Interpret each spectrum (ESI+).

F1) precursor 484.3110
tall (>25%) at m/z 101.0600 [C5H9O2+], 131.0703 [C6H11O3+], 145.0859 [C7H13O3+].
medium (5-25%) at m/z 87.0446 [C4H7O2+], 103.0757 [C5H11O2+], 117.0912 [C6H13O2+], 189.1127 [C9H17O4+].
short (<5%) at m/z 81.0704, 85.0653, 93.0703, 95.0859, 97.0650, 107.0858, 109.0649, 109.1015, 115.0756, 117.0549, 119.0857, 121.1013, 123.0807, 133.1013, 135.0803, 137.0960, 147.1168, 149.0961, 159.1170, 161.0964, 163.0749, 165.0909, 175.1334, 177.0908, 189.0759, 417.1834.
What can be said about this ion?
Likely formula C22H42O10 ([M+NH4]+, ion C22H46NO10+). RT 8.7 min.

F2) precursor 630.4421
tall (>25%) at m/z 131.0704 [C6H11O3+], 145.0860 [C7H13O3+].
medium (5-25%) at m/z 87.0446 [C4H7O2+], 117.0549 [C5H9O3+], 117.0913 [C6H13O2+], 175.1329 [C9H19O3+].
short (<5%) at m/z 101.0601 [C5H9O2+], 103.0394, 115.0756 [C6H11O2+], 161.0809 [C7H13O4+], 189.1123, 203.1273, 233.1748.
Best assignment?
Likely formula C30H60O12 ([M+NH4]+, ion C30H64NO12+). RT 9.6 min.

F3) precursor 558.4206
tall (>25%) at m/z 117.0548 [C5H9O3+], 117.0912 [C6H13O2+], 131.0703 [C6H11O3+], 145.0859 [C7H13O3+].
medium (5-25%) at m/z 87.0446 [C4H7O2+], 115.0756 [C6H11O2+], 175.1328 [C9H19O3+], 233.1743 [C12H25O4+].
short (<5%) at m/z 89.0601, 99.0808, 101.0601 [C5H9O2+], 101.0965, 103.0393 [C4H7O3+], 161.0811, 175.0968 [C8H15O4+], 189.1122.
Identity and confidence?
Tentatively PPG (9), CC(O)COC(C)COC(C)COC(C)COC(C)COC(C)COC(C)COC(C)COC(C)CO or a related isomer (C27H56O10, [M+NH4]+). RT 8.6 min.
Structure candidates for C27H56O10 [M+NH4]+, most likely first: PPG (9), CC(O)COC(C)COC(C)COC(C)COC(C)COC(C)COC(C)COC(C)COC(C)CO 0.48; other 0.52

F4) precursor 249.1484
tall (>25%) at m/z 171.0804 [C12H11O+ (C3H10O2 lost)], 175.1116 [C12H15O+ (C3H6O2 lost)], 189.0910 [C12H13O2+ (C3H8O lost)], 189.1271 [C13H17O+ (C2H4O2 lost)], 203.1431 [C14H19O+ (CH2O2 lost)], 217.0860, 231.1377 [C15H19O2+ (H2O lost)], 249.1489 [precursor].
medium (5-25%) at m/z 81.0705 [C6H9+], 91.0547 [C7H7+], 93.0703 [C7H9+], 95.0860 [C7H11+], 105.0702 [C8H9+], 107.0858 [C8H11+], 119.0857 [C9H11+], 121.1014 [C9H13+], 131.0856 [C10H11+], 133.1012 [C10H13+], 143.0855 [C11H11+], 145.1012 [C11H13+], 147.0804 [C10H11O+], 147.1167 [C11H15+], 157.1011 [C12H13+ (C3H8O3 lost)], 159.1168 [C12H15+ (C3H6O3 lost)], 161.0961 [C11H13O+ (C4H8O2 lost)], 161.1324 [C12H17+ (C3H4O3 lost)], 171.1166 [C13H15+ (C2H6O3 lost)], 173.0961 [C12H13O+ (C3H8O2 lost)], 175.0753 [C11H11O2+ (C4H10O lost)], 175.1479 [C13H19+ (C2H2O3 lost)], 185.1325 [C14H17+ (CH2O2 + H2O lost)], 193.0857 [C11H13O3+ (C4H8 lost)], 199.0753, 203.1065 [C13H15O2+ (C2H6O lost)], 217.1215, 231.1018.
Annotation?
Likely formula C15H20O3 ([M+H]+, ion C15H21O3+). RT 8.3 min.

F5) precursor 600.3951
tall (>25%) at m/z 101.0601 [C5H9O2+], 131.0704 [C6H11O3+], 145.0860 [C7H13O3+].
medium (5-25%) at m/z 87.0446 [C4H7O2+], 103.0757 [C5H11O2+], 117.0912 [C6H13O2+], 189.1122 [C9H17O4+].
short (<5%) at m/z 115.0756 [C6H11O2+], 175.1330, 189.0758, 247.1537, 600.3932 [precursor].
Which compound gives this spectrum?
Likely formula C28H54O12 ([M+NH4]+, ion C28H58NO12+). RT 9.7 min.

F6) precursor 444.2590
tall (>25%) at m/z 117.0548 [C5H9O3+], 188.0705 [C11H10NO2+], 363.1337.
medium (5-25%) at m/z 129.0911 [C7H13O2+], 144.0807, 147.0440 [C9H7O2+], 187.1115 [C13H15O+], 229.1222 [C15H17O2+], 231.1377 [C15H19O2+], 263.1640 [C16H23O3+], 275.1639, 349.2008 [C20H29O5+ (C2H9NO3 lost)], 409.2213.
short (<5%) at m/z 83.0861 [C6H11+], 87.0445 [C4H7O2+], 93.0704, 111.0807, 119.0857, 121.0649 [C8H9O+], 132.0809, 135.0805, 145.1011, 159.1166, 161.0597, 161.0961, 163.0752 [C10H11O2+], 165.0910, 169.1013, 179.0702 [C10H11O3+], 201.1273, 243.1379, 261.1482, 265.1061, 319.1440, 395.1627, 444.2626 [precursor].
Best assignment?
Tentative composition C22H38NO8+. RT 8.7 min.

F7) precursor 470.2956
tall (>25%) at m/z 145.0859 [C7H13O3+].
medium (5-25%) at m/z 87.0446 [C4H7O2+], 117.0548 [C5H9O3+], 131.0703 [C6H11O3+].
short (<5%) at m/z 115.0755, 117.0912 [C6H13O2+], 159.1167, 177.0892, 189.0758, 203.1281, 205.1221.
Which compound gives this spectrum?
Likely formula C21H40O10 ([M+NH4]+, ion C21H44NO10+). RT 8.1 min.
Structure candidates for C21H40O10 [M+NH4]+, most likely first: C=COCCOCCOCCOCCOCCOCCOCCOCCC(=O)OCC 0.19; other 0.81

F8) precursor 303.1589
tall (>25%) at m/z 285.1487 [C18H21O3+ (H2O lost)], 303.1592 [precursor].
medium (5-25%) at m/z 81.0705 [C6H9+], 95.0860 [C7H11+], 105.0704 [C8H9+], 107.0858 [C8H11+], 109.1015 [C8H13+], 119.0858 [C9H11+], 133.1013 [C10H13+], 137.0961 [C9H13O+], 145.1013 [C11H13+], 157.1012 [C12H13+], 159.1166 [C12H15+], 165.0887, 169.1009 [C13H13+], 173.0959 [C12H13O+], 183.1167 [C14H15+], 187.1116 [C13H15O+], 193.0499 [C10H9O4+], 195.0992, 197.1328 [C15H17+], 201.0908 [C13H13O2+], 201.1274 [C14H17O+], 211.1124 [C15H15O+ (C3H8O3 lost)], 211.1485 [C16H19+ (C2H4O4 lost)], 215.1069 [C14H15O2+ (C4H8O2 lost)], 215.1431 [C15H19O+ (C3H4O3 lost)], 225.1274 [C16H17O+ (C2H6O3 lost)], 229.1207, 239.1433 [C17H19O+ (CH2O2 + H2O lost)], 243.1006, 243.1379 [C16H19O2+ (C2H4O2 lost)], 257.1537 [C17H21O2+ (CH2O2 lost)], 257.1901, 271.1335 [C17H19O3+ (CH4O lost)], 285.1843.
Identity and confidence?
Tentative composition C18H23O4+. RT 9.0 min.

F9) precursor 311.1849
tall (>25%) at m/z 209.1171 [C12H17O3+], 237.1118 [C13H17O4+ (C4H10O lost)].
medium (5-25%) at m/z 111.0443 [C6H7O2+], 117.0548 [C5H9O3+], 153.0546 [C8H9O3+], 159.1168 [C12H15+], 173.1324 [C13H17+], 191.1066 [C12H15O2+], 201.1274 [C14H17O+], 219.1376 [C14H19O2+ (C3H8O3 lost)], 233.1536 [C15H21O2+ (C2H6O3 lost)], 255.1224 [C13H19O5+ (C4H8 lost)], 261.1461, 293.1713.
short (<5%) at m/z 81.0705, 93.0703, 95.0860, 107.0859 [C8H11+], 109.1014, 119.0856, 121.1014, 133.1013, 145.1011 [C11H13+], 149.0960, 163.1118 [C11H15O+], 173.0960, 177.0909, 181.0495 [C9H9O4+], 181.1220, 191.1431, 205.1222, 215.1428, 219.1020, 237.1445, 247.1321, 279.1572.
Best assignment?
Likely formula C17H26O5 ([M+H]+, ion C17H27O5+). RT 9.3 min.

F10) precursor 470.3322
tall (>25%) at m/z 117.0912 [C6H13O2+], 145.0859 [C7H13O3+].
medium (5-25%) at m/z 87.0446 [C4H7O2+], 131.0704 [C6H11O3+], 175.1328 [C9H19O3+].
short (<5%) at m/z 115.0756, 203.1274, 233.1745.
Best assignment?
Likely formula C22H44O9 ([M+NH4]+, ion C22H48NO9+). RT 8.4 min.

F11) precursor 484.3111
tall (>25%) at m/z 145.0859 [C7H13O3+].
medium (5-25%) at m/z 87.0446 [C4H7O2+], 131.0704 [C6H11O3+].
short (<5%) at m/z 115.0756, 117.0548 [C5H9O3+], 117.0912, 143.1065, 189.0758, 203.1272.
Annotation?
Likely formula C22H42O10 ([M+NH4]+, ion C22H46NO10+). RT 9.2 min.
Structure candidates for C22H42O10 [M+NH4]+, most likely first: C=CCOCCOCCOCCOCCOCCOCCOCCOCCC(=O)OCC 0.22; CCOC(=O)CCOCCOCCOCCOCCOCCOCCOC1CCCCO1 0.11; CCOC(=O)CCOCCOCCOCCOCCOCCOCCC(=O)OC(C)(C)C 0.07; C=COCCOCCOCCOCCOCCOCCOCCOCCOCCOC=C 0.05; other 0.55

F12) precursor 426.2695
tall (>25%) at m/z 81.0704 [C6H9+], 99.0808 [C6H11O+], 113.0963 [C7H13O+], 131.0703 [C6H11O3+], 145.0859 [C7H13O3+], 157.0859 [C8H13O3+], 171.1015 [C9H15O3+].
medium (5-25%) at m/z 79.0547 [C6H7+], 85.0653 [C5H9O+], 87.0445 [C4H7O2+], 95.0859 [C7H11+], 97.0651 [C6H9O+], 107.0858 [C8H11+], 117.0548 [C5H9O3+], 119.0858 [C9H11+], 121.1014 [C9H13+], 143.0702 [C7H11O3+], 281.1529, 299.1635, 301.1431, 313.1791, 327.1581, 331.1900, 341.1736, 359.1842, 373.1998, 377.1562, 377.1954, 391.1649, 391.2160.
short (<5%) at m/z 123.0805 [C8H11O+], 133.1010 [C10H13+], 271.1685, 285.1481, 317.1743, 331.1523.
Best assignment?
Tentative composition C19H40NO9+. RT 8.9 min.

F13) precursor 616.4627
tall (>25%) at m/z 117.0912 [C6H13O2+], 131.0704 [C6H11O3+], 145.0859 [C7H13O3+], 175.1329 [C9H19O3+].
medium (5-25%) at m/z 87.0446 [C4H7O2+], 115.0756 [C6H11O2+], 117.0549 [C5H9O3+], 233.1745 [C12H25O4+].
short (<5%) at m/z 89.0602, 97.0653, 99.0809, 101.0600, 101.0965, 103.0392, 123.0806, 157.1226, 158.1175 [C8H16NO2+], 161.0808, 175.0979, 189.1122 [C9H17O4+], 291.2156.
Best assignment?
[M+NH4]+ of C30H62O11; best candidate, uncertain: PPG (10), CC(O)COC(C)COC(C)COC(C)COC(C)COC(C)COC(C)COC(C)COC(C)COC(C)CO. Class: Organooxygen compounds. RT 9.0 min.
Structure candidates for C30H62O11 [M+NH4]+, most likely first: PPG (10), CC(O)COC(C)COC(C)COC(C)COC(C)COC(C)COC(C)COC(C)COC(C)COC(C)CO 0.54; other 0.46

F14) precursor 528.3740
tall (>25%) at m/z 117.0912 [C6H13O2+], 131.0704 [C6H11O3+], 145.0859 [C7H13O3+].
medium (5-25%) at m/z 87.0446 [C4H7O2+], 115.0756 [C6H11O2+], 117.0549 [C5H9O3+], 175.1329 [C9H19O3+], 233.1745 [C12H25O4+].
short (<5%) at m/z 99.0809, 101.0965, 189.0760, 189.1121, 203.1278.
Identity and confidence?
Likely formula C25H50O10 ([M+NH4]+, ion C25H54NO10+). RT 9.0 min.

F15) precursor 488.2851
tall (>25%) at m/z 117.0548 [C5H9O3+], 147.0440 [C9H7O2+], 231.1378 [C15H19O2+], 453.2483 [C24H37O8+ (H2O + NH3 lost)].
medium (5-25%) at m/z 83.0861 [C6H11+], 111.0807 [C7H11O+], 121.0649 [C8H9O+], 129.0911 [C7H13O2+], 135.0805 [C9H11O+], 145.1011 [C11H13+], 147.0801 [C10H11O+], 161.0810 [C7H13O4+], 161.0961 [C11H13O+], 207.1012 [C12H15O3+], 275.1640, 307.1906 [C18H27O4+], 319.1910, 393.2285 [C22H33O6+ (C2H9NO3 lost)], 439.1853.
short (<5%) at m/z 87.0447 [C4H7O2+], 93.0704 [C7H9+], 107.0858, 119.0857 [C9H11+], 121.1013, 123.0808, 133.1010, 149.0960, 161.0600, 165.0909, 173.0959 [C12H13O+], 175.0753, 175.1114, 213.1279 [C15H17O+], 223.0957, 246.1122 [C14H16NO3+], 470.2144.
What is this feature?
Likely formula C24H38O9 ([M+NH4]+, ion C24H42NO9+). RT 8.7 min.

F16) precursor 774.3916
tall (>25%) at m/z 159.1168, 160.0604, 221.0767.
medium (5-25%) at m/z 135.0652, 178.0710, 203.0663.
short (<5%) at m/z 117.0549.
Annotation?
Low-mass fragments fit 159.1168 C12H15+, 135.0652 C5H11O4+. No confident formula. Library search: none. RT 9.3 min.

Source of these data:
Source given for the study: environmental samples
Acquired on: Q Exactive
Preparation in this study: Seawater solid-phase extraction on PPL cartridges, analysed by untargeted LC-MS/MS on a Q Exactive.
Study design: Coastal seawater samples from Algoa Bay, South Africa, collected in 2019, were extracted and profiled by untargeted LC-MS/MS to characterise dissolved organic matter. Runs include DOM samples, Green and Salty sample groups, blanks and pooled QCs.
Extract: PPL solid-phase extraction
Material: coastal sea water DOM
Study: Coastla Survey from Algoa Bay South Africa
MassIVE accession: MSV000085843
